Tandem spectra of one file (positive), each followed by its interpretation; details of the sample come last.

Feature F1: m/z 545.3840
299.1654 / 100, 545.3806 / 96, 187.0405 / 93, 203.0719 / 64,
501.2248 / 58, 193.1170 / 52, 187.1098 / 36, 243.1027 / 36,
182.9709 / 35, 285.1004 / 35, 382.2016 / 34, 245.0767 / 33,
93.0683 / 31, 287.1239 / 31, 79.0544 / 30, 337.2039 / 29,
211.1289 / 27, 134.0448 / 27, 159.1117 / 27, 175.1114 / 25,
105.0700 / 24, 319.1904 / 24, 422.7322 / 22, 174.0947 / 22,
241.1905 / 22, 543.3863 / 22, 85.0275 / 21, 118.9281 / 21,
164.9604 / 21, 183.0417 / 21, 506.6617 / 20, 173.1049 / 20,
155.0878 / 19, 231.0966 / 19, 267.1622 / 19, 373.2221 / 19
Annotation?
Small ions: 105.0700 C8H9+, 85.0275 C4H5O2+, 79.0544 C6H7+. Elutes at 487 s.

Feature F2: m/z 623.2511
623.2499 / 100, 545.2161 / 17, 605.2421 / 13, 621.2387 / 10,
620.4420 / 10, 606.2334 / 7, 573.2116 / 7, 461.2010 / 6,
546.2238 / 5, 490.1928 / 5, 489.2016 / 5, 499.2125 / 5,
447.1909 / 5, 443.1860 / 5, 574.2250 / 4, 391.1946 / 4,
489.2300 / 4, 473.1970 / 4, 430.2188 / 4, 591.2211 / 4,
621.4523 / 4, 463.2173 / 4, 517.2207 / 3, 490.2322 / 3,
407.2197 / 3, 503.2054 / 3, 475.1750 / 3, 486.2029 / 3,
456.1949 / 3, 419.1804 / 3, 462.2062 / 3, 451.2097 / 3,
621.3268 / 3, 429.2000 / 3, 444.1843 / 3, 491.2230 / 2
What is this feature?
Neutral losses: C6H12O6 to 443.1860. Main product ions: 499.2125 C22H36NaO11+, 473.1970 C20H34NaO11+, 463.2173 C21H35O11+, 461.2010 C21H33O11+, 443.1860 C19H32NaO10+, 391.1946 C18H31O9+. Tentative composition C25H44NaO16+. Elutes at 510 s.

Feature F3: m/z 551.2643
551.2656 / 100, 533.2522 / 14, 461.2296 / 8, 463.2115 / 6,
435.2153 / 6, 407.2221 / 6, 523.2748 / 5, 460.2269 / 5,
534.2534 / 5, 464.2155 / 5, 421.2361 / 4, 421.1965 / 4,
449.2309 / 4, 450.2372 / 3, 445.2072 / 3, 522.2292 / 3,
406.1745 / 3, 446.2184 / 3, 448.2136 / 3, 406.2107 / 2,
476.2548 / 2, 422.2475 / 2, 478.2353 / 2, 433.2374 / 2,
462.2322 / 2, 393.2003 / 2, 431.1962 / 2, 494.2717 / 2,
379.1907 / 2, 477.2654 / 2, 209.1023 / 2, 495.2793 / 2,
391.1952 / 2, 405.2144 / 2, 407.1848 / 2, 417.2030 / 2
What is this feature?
Neutral losses: H2O to 533.2522. Candidate ion formulas, none certain: C33H35N4O4+ (score 0.23, explains 76%). Elutes at 540 s.

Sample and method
Organism or sample type: Citrus sinensis
Mass spectrometer: maXis 4G
Study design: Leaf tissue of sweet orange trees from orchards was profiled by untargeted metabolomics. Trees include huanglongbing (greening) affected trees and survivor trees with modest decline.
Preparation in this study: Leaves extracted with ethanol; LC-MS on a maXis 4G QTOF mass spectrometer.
Material: leaf
Method: maXis 4G LC-MS
Extract: ethanol
Data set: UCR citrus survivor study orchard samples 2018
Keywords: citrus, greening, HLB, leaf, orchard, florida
